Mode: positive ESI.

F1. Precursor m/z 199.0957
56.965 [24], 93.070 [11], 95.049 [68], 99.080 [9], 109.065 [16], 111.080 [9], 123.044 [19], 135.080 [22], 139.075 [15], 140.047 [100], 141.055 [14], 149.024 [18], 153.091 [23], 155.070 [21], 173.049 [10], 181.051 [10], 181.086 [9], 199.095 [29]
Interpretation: Best ion formula, uncertain: C10H15O4+. This scan alone may not settle the call. It comes off at 0.8 min.
Assigned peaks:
  93.070 = C7H9+ (loss of C3H6O4)
  95.049 = C6H7O+ (loss of C4H8O3)
  99.080 = C6H11O+ (loss of C4H4O3)
  109.065 = C7H9O+ (loss of C3H6O3)
  111.080 = C7H11O+ (loss of C3H4O3)
  123.044 = C7H7O2+ (loss of C3H8O2)
  135.080 = C9H11O+ (loss of CH2O2 + H2O)
  139.075 = C8H11O2+ (loss of C2H4O2)
  140.047 = C7H8O3+•
  141.055 = C7H9O3+ (loss of C3H6O)
  153.091 = C9H13O2+ (loss of CH2O2)
  155.070 = C8H11O3+ (loss of C2H4O)
  181.086 = C10H13O3+ (loss of H2O)
  199.095 = C10H15O4+ precursor

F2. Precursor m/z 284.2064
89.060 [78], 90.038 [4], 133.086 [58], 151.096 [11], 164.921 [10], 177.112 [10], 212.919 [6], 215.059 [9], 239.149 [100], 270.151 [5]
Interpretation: [M+NH4]+ of C12H26O6; best candidate, uncertain: 3,6,9,12,15-Pentaoxaheptadecan-1-ol, CCOCCOCCOCCOCCOCCO. Likely class: Organooxygen compounds. It comes off at 0.9 min.
Structure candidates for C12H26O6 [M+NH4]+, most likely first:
  3,6,9,12,15-Pentaoxaheptadecan-1-ol, CCOCCOCCOCCOCCOCCO, p=54%
  other, p=46%
Assigned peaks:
  89.060 = C4H9O2+ (loss of C8H21NO4)
  133.086 = C6H13O3+ (loss of C6H17NO3)
  151.096 = C6H15O4+ (loss of C6H15NO2)
  239.149 = C10H23O6+ (loss of C2H7N)

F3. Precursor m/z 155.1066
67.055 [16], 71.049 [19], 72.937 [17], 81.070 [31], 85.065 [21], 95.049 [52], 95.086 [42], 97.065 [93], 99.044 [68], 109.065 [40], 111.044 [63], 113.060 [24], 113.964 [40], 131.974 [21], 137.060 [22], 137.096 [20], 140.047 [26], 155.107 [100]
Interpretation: Likely formula C9H14O2 ([M+H]+, ion C9H15O2+). It comes off at 1.0 min.
Assigned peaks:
  67.055 = C5H7+ (loss of C4H8O2)
  71.049 = C4H7O+ (loss of C5H8O)
  81.070 = C6H9+ (loss of C3H6O2)
  85.065 = C5H9O+ (loss of C4H6O)
  95.049 = C6H7O+ (loss of C3H8O)
  95.086 = C7H11+ (loss of C2H4O2)
  97.065 = C6H9O+ (loss of C3H6O)
  99.044 = C5H7O2+ (loss of C4H8)
  109.065 = C7H9O+ (loss of C2H6O)
  111.044 = C6H7O2+ (loss of C3H8)
  113.060 = C6H9O2+ (loss of C3H6)
  137.096 = C9H13O+ (loss of H2O)
  155.107 = C9H15O2+ precursor

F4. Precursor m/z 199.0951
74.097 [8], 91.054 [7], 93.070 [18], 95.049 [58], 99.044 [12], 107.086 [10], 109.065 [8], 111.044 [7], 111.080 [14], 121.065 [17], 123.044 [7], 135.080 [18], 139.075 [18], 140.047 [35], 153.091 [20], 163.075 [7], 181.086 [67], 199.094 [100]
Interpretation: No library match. Formula: undetermined. Mass differences fit H2O to 181.086, CH2O2 to 153.091, C2H4O2 to 139.075, CH2O2 + H2O to 135.080. Low-mass fragments fit 135.080 C9H11O+, 123.044 C7H7O2+, 121.065 C8H9O+, 111.080 C7H11O+, 111.044 C6H7O2+, 109.065 C7H9O+, 107.086 C8H11+, 99.044 C5H7O2+, 95.049 C6H7O+, 93.070 C7H9+, 91.054 C7H7+. It comes off at 1.0 min.

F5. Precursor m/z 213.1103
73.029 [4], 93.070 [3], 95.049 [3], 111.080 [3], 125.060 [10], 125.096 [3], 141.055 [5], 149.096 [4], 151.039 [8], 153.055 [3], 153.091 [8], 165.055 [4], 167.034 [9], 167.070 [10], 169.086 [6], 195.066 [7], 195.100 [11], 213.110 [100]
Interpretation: Best ion formula, uncertain: C9H18NaO4+. The call may need more than this one scan. It comes off at 1.2 min.

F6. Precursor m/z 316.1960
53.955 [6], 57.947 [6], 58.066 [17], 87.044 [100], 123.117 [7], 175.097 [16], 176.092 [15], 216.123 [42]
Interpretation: Best ion formula, uncertain: C12H30NO8+. Another ion of the same compound would help confirm this. It comes off at 1.3 min.
Assigned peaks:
  58.066 = C3H8N+
  87.044 = C4H7O2+
  123.117 = C9H15+ (loss of C3H15NO8)
  216.123 = C10H18NO4+ (loss of C2H12O4)

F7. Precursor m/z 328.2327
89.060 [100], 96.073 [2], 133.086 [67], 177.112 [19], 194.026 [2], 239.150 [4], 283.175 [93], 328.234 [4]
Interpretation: [M+NH4]+ of C14H30O7; best candidate, uncertain: CCOCCOCCOCCOCCOCCOCCO. Likely class: Organooxygen compounds. It comes off at 1.4 min.
Structure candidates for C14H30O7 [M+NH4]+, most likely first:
  CCOCCOCCOCCOCCOCCOCCO, p=63%
  other, p=37%
Assigned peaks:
  89.060 = C4H9O2+
  133.086 = C6H13O3+ (loss of C8H21NO4)
  177.112 = C8H17O4+ (loss of C6H17NO3)
  239.150 = C10H23O6+ (loss of C4H11NO)
  283.175 = C12H27O7+ (loss of C2H7N)
  328.234 = C14H34NO7+ precursor

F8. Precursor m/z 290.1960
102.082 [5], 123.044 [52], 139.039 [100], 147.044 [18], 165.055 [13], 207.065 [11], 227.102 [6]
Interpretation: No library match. Formula: undetermined. It comes off at 1.7 min.

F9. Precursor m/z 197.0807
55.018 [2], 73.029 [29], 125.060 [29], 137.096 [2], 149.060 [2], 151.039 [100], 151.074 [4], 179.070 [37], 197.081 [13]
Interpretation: [M+H]+ of C10H12O4; best candidate, uncertain: beta-Hydroxypropiovanillone, COc1cc(C(=O)CCO)ccc1O. Likely class: Organooxygen compounds. It comes off at 1.8 min.
Structure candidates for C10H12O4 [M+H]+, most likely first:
  beta-Hydroxypropiovanillone, COc1cc(C(=O)CCO)ccc1O, p=58%
  3-hydroxy-1-(3-hydroxy-4-methoxyphenyl)propan-1-one, COc1ccc(C(=O)CCO)cc1O, p=3%
  other, p=39%
Assigned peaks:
  73.029 = C3H5O2+ (loss of C7H8O2)
  125.060 = C7H9O2+ (loss of C3H4O2)
  151.039 = C8H7O3+ (loss of C2H6O)
  179.070 = C10H11O3+ (loss of H2O)
  197.081 = C10H13O4+ precursor

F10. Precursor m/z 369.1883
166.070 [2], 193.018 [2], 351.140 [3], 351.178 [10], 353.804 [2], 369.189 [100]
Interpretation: Best ion formula, uncertain: C17H30NaO7+. It comes off at 2.1 min.
Structure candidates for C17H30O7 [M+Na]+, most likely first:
  3-Hydroxytetradecane-1,3,4-tricarboxylate, CCCCCCCCCCC(C(=O)O)C(O)(CCC(=O)O)C(=O)O, p=14%
  other, p=86%
Assigned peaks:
  351.178 = C17H28NaO6+ (loss of H2O)
  369.189 = C17H30NaO7+ precursor

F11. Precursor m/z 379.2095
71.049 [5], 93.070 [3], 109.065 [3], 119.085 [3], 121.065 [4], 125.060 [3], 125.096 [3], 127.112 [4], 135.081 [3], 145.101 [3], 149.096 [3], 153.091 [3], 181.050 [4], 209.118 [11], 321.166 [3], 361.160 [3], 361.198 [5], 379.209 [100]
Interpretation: Best ion formula, uncertain: C19H32NaO6+. This scan alone may not settle the call. It comes off at 3.1 min.
Assigned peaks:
  71.049 = C4H7O+
  93.070 = C7H9+
  109.065 = C7H9O+
  119.085 = C9H11+
  121.065 = C8H9O+
  125.060 = C7H9O2+
  125.096 = C8H13O+
  127.112 = C8H15O+
  135.081 = C9H11O+
  145.101 = C11H13+
  149.096 = C10H13O+
  153.091 = C9H13O2+
  181.050 = C9H9O4+ (loss of C10H23NaO2)
  209.118 = C12H17O3+ (loss of C7H15NaO3)
  361.198 = C19H30NaO5+ (loss of H2O)
  379.209 = C19H32NaO6+ precursor

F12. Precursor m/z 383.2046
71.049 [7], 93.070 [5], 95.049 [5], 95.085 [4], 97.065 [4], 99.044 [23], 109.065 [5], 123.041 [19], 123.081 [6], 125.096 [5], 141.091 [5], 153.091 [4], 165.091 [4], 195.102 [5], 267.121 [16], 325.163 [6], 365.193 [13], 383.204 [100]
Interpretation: Best ion formula, uncertain: C18H32NaO7+. This scan alone may not settle the call. It comes off at 3.2 min.
Structure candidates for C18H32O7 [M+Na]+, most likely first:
  Tributyl citrate, CCCCOC(=O)CC(O)(CC(=O)OCCCC)C(=O)OCCCC, p=35%
  other, p=65%
Assigned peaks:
  71.049 = C4H7O+
  93.070 = C7H9+
  95.049 = C6H7O+
  95.085 = C7H11+
  97.065 = C6H9O+
  99.044 = C5H7O2+
  109.065 = C7H9O+
  123.041 = C5H8NaO2+
  123.081 = C8H11O+
  125.096 = C8H13O+
  141.091 = C8H13O2+
  153.091 = C9H13O2+
  165.091 = C10H13O2+
  195.102 = C11H15O3+ (loss of C7H17NaO4)
  267.121 = C12H20NaO5+ (loss of C6H12O2)
  365.193 = C18H30NaO6+ (loss of H2O)
  383.204 = C18H32NaO7+ precursor

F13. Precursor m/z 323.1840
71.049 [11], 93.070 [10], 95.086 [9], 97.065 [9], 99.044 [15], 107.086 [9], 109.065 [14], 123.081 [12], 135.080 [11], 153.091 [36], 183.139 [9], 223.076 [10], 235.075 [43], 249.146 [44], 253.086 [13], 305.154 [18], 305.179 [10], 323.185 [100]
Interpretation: Best ion formula, uncertain: C18H27O5+. This scan alone may not settle the call. It comes off at 3.4 min.
Assigned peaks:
  71.049 = C4H7O+
  93.070 = C7H9+
  95.086 = C7H11+
  97.065 = C6H9O+
  99.044 = C5H7O2+
  107.086 = C8H11+
  109.065 = C7H9O+
  123.081 = C8H11O+
  135.080 = C9H11O+ (loss of C9H16O4)
  153.091 = C9H13O2+ (loss of C9H14O3)
  183.139 = C11H19O2+ (loss of C7H8O3)
  323.185 = C18H27O5+ precursor

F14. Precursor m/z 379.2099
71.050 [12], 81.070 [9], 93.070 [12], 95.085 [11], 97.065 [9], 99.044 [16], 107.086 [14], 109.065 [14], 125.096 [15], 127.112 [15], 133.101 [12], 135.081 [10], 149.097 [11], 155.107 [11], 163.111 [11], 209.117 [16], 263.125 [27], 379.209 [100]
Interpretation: Best ion formula, uncertain: C19H32NaO6+. This scan alone may not settle the call. It comes off at 3.6 min.
Assigned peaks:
  71.050 = C4H7O+
  81.070 = C6H9+
  93.070 = C7H9+
  95.085 = C7H11+
  97.065 = C6H9O+
  99.044 = C5H7O2+
  107.086 = C8H11+
  109.065 = C7H9O+
  125.096 = C8H13O+
  127.112 = C8H15O+
  133.101 = C10H13+
  135.081 = C9H11O+
  149.097 = C10H13O+
  155.107 = C9H15O2+
  163.111 = C11H15O+
  209.117 = C12H17O3+ (loss of C7H15NaO3)
  263.125 = C13H20NaO4+ (loss of C6H12O2)
  379.209 = C19H32NaO6+ precursor

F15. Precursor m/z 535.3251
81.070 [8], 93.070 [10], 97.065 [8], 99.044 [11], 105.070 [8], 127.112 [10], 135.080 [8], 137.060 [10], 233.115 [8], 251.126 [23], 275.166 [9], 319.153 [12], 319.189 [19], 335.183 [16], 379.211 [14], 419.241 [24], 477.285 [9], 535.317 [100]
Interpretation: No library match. Formula: undetermined. Low-mass fragments fit 137.060 C8H9O2+, 135.080 C9H11O+, 127.112 C8H15O+, 105.070 C8H9+, 99.044 C5H7O2+, 97.065 C6H9O+, 93.070 C7H9+, 81.070 C6H9+. It comes off at 3.7 min.

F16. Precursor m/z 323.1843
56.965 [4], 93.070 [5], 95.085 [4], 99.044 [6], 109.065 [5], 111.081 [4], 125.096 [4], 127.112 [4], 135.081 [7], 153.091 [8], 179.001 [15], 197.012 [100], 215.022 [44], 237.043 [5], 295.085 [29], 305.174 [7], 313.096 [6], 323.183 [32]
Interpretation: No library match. Formula: undetermined. Low-mass fragments fit 135.081 C9H11O+, 99.044 C5H7O2+. It comes off at 3.7 min.

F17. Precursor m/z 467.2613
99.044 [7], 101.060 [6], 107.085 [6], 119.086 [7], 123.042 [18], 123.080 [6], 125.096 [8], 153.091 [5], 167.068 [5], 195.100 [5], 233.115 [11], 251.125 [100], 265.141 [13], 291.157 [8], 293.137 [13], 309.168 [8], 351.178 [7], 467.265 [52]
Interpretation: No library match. Formula candidates: C23H40NaO8+ 0.36. Low-mass fragments fit 125.096 C8H13O+, 123.080 C8H11O+, 119.086 C9H11+, 107.085 C8H11+, 101.060 C5H9O2+, 99.044 C5H7O2+. It comes off at 3.8 min.

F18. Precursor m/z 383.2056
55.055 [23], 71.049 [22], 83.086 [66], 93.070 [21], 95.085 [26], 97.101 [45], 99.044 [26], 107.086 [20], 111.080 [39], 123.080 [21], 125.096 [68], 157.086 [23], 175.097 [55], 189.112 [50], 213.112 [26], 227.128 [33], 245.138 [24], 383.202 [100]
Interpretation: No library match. Formula candidates: C20H31O7+ 0.79. Under C20H31O7+: assigned ions: 245.138 C12H21O5+, 227.128 C12H19O4+, 213.112 C11H17O4+, 189.112 C9H17O4+, 175.097 C8H15O4+, 157.086 C8H13O3+, 125.096 C8H13O+, 123.080 C8H11O+, 111.080 C7H11O+, 107.086 C8H11+, 99.044 C5H7O2+, 97.101 C7H13+, 95.085 C7H11+, 93.070 C7H9+, 83.086 C6H11+, 71.049 C4H7O+, 55.055 C4H7+. It comes off at 3.8 min.

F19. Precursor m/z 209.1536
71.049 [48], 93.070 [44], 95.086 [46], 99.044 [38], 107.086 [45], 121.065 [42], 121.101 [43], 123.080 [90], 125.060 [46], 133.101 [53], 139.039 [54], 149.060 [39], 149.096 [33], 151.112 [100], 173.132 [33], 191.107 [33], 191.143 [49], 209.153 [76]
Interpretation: Likely formula C13H20O2 ([M+H]+, ion C13H21O2+). It comes off at 4.0 min.
Structure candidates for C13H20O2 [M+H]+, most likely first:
  CC(=O)C=CC12OC1(C)CCCC2(C)C, p=11%
  3,5,5-trimethyl-4-(3-oxobutyl)cyclohex-2-en-1-one, CC(=O)CCC1C(C)=CC(=O)CC1(C)C, p=9%
  other, p=80%
Assigned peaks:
  71.049 = C4H7O+ (loss of C9H14O)
  93.070 = C7H9+ (loss of C6H12O2)
  95.086 = C7H11+ (loss of C6H10O2)
  99.044 = C5H7O2+ (loss of C8H14)
  107.086 = C8H11+ (loss of C5H10O2)
  121.065 = C8H9O+ (loss of C5H12O)
  121.101 = C9H13+ (loss of C4H8O2)
  123.080 = C8H11O+ (loss of C5H10O)
  125.060 = C7H9O2+ (loss of C6H12)
  133.101 = C10H13+ (loss of C3H8O2)
  149.096 = C10H13O+ (loss of C3H8O)
  151.112 = C10H15O+ (loss of C3H6O)
  173.132 = C13H17+ (loss of 2 H2O)
  191.143 = C13H19O+ (loss of H2O)
  209.153 = C13H21O2+ precursor

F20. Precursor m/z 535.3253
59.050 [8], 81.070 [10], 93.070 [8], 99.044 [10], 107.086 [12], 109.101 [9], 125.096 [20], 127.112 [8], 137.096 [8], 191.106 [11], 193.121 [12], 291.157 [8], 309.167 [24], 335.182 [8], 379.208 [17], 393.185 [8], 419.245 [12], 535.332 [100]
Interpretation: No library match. Formula: undetermined. Low-mass fragments fit 137.096 C9H13O+, 127.112 C8H15O+, 125.096 C8H13O+, 109.101 C8H13+, 107.086 C8H11+, 99.044 C5H7O2+, 93.070 C7H9+, 81.070 C6H9+, 59.050 C3H7O+. It comes off at 4.0 min.

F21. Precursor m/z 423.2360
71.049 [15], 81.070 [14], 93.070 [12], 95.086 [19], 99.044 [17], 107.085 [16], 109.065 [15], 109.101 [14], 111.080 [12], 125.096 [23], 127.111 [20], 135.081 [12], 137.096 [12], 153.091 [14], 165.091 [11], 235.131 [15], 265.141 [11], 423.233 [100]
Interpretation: Likely formula C21H36O7 ([M+Na]+, ion C21H36NaO7+). This scan alone may not settle the call. It comes off at 4.1 min.
Assigned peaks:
  71.049 = C4H7O+
  81.070 = C6H9+
  93.070 = C7H9+
  95.086 = C7H11+
  99.044 = C5H7O2+
  107.085 = C8H11+
  109.065 = C7H9O+
  109.101 = C8H13+
  111.080 = C7H11O+
  125.096 = C8H13O+
  127.111 = C8H15O+
  135.081 = C9H11O+
  137.096 = C9H13O+
  153.091 = C9H13O2+
  165.091 = C10H13O2+
  235.131 = C12H20NaO3+ (loss of C9H16O4)
  265.141 = C13H22NaO4+ (loss of C8H14O3)
  423.233 = C21H36NaO7+ precursor

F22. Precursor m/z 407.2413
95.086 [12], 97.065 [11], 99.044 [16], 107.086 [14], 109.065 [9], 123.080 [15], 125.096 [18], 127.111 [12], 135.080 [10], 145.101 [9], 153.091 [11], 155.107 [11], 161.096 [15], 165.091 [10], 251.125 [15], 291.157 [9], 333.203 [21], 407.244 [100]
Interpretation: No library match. Formula: undetermined. Low-mass fragments fit 165.091 C10H13O2+, 155.107 C9H15O2+, 145.101 C11H13+, 135.080 C9H11O+, 127.111 C8H15O+, 125.096 C8H13O+, 123.080 C8H11O+, 109.065 C7H9O+, 107.086 C8H11+, 99.044 C5H7O2+, 97.065 C6H9O+, 95.086 C7H11+. It comes off at 4.1 min.

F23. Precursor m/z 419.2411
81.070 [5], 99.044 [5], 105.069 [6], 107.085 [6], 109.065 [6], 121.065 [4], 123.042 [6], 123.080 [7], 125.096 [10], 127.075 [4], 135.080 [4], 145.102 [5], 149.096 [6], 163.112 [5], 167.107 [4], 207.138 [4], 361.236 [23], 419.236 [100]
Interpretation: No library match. Formula: undetermined. Low-mass fragments fit 167.107 C10H15O2+, 149.096 C10H13O+, 135.080 C9H11O+, 125.096 C8H13O+, 123.080 C8H11O+, 121.065 C8H9O+, 109.065 C7H9O+, 107.085 C8H11+, 105.069 C8H9+, 99.044 C5H7O2+, 81.070 C6H9+. It comes off at 4.1 min.

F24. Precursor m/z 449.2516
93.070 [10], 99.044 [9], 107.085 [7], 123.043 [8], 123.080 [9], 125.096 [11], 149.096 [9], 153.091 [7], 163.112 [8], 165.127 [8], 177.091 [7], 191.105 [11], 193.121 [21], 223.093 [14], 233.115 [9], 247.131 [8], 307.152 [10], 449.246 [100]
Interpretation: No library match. Formula: undetermined. Low-mass fragments fit 165.127 C11H17O+, 163.112 C11H15O+, 153.091 C9H13O2+, 149.096 C10H13O+, 125.096 C8H13O+, 123.080 C8H11O+, 107.085 C8H11+, 99.044 C5H7O2+, 93.070 C7H9+. It comes off at 4.2 min.

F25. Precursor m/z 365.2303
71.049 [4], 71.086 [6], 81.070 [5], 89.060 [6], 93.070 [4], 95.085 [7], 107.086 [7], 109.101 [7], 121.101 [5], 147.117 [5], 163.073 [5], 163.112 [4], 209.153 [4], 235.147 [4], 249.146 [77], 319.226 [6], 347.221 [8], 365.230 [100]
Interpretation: Best ion formula, uncertain: C19H34NaO5+. This scan alone may not settle the call. It comes off at 5.0 min.
Assigned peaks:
  71.049 = C4H7O+
  71.086 = C5H11+
  81.070 = C6H9+
  93.070 = C7H9+
  95.085 = C7H11+
  107.086 = C8H11+
  109.101 = C8H13+
  121.101 = C9H13+
  147.117 = C11H15+
  163.073 = C8H12NaO2+
  163.112 = C11H15O+
  209.153 = C13H21O2+ (loss of C6H13NaO3)
  249.146 = C13H22NaO3+ (loss of C6H12O2)
  365.230 = C19H34NaO5+ precursor

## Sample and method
Species: Homo sapiens
Acquired on: Q Exactive
Study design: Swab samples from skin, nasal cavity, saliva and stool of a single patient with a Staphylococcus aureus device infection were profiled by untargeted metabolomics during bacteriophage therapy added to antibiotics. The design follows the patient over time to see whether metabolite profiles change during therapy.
Material: nasal cavity swab
Treatment: bacteriophage therapy with antibiotics
Extract: ethanol-water (1:1)
Time: day 19
Method: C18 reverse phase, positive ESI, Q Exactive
Clinical group: Staphylococcus aureus device infection
Study: Bacteriophage
MassIVE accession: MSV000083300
